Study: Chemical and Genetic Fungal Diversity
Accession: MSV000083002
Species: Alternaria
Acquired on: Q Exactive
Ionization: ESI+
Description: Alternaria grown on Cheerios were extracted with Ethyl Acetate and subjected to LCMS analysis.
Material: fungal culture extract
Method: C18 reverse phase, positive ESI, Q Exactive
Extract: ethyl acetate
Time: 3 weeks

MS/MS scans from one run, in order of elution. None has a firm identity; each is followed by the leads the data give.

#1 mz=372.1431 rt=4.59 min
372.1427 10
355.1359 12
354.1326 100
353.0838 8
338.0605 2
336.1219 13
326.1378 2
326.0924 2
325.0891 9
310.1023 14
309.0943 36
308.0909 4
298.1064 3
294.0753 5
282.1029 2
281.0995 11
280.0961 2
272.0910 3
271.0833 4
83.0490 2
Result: Losses from the precursor: H2O to 354.1326, 2 H2O to 336.1219.

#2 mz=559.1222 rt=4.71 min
559.1258 54 precursor
541.1223 16
531.0905 38 C28H19O11+ (C2H4 lost)
522.1196 8
515.1351 29
513.0870 30
498.1276 10
497.1244 43
495.1095 8
487.1404 10
485.1236 17 C28H21O8+ (C2H2O3 lost)
479.1119 10 C29H19O7+ (CH4O4 lost)
471.1462 16
469.1286 21 C28H21O7+ (C2H2O4 lost)
456.1216 9
451.1181 10 C28H19O6+
339.0846 12 C19H15O6+
323.0527 11
313.0704 14 C17H13O6+
310.0802 11
309.0749 67 C18H13O5+
297.0745 17 C17H13O5+
294.0877 8
285.0748 17 C16H13O5+
281.0801 48 C17H13O4+
273.0736 18
272.0672 100 C15H12O5+•
271.0595 33 C15H11O5+
257.0803 28 C15H13O4+
247.0597 8 C13H11O5+
244.0684 8
243.0646 88 C14H11O4+
221.0439 20 C11H9O5+
219.0648 18 C12H11O4+
203.0699 14 C12H11O3+
191.0700 18 C11H11O3+
Result: Likely formula C30H22O11 ([M+H]+, ion C30H23O11+). Confidence 0.81.

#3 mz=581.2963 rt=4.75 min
412.1933 4
411.1901 35 C23H27N2O5+
393.1797 10 C23H25N2O4+
296.1271 4 C18H18NO3+
286.1754 13 C13H24N3O4+
268.1327 7 C17H18NO2+
264.1225 2
197.1280 11 C10H17N2O2+
189.1230 2
169.1331 20 C9H17N2O+
143.1176 5 C7H15N2O+
120.0805 9 C8H10N+
116.0703 2
72.0806 4
70.0650 100 C4H8N+
Result: Likely formula C31H40N4O7 ([M+H]+, ion C31H41N4O7+). A better scan would help confirm this. Confidence 0.79.
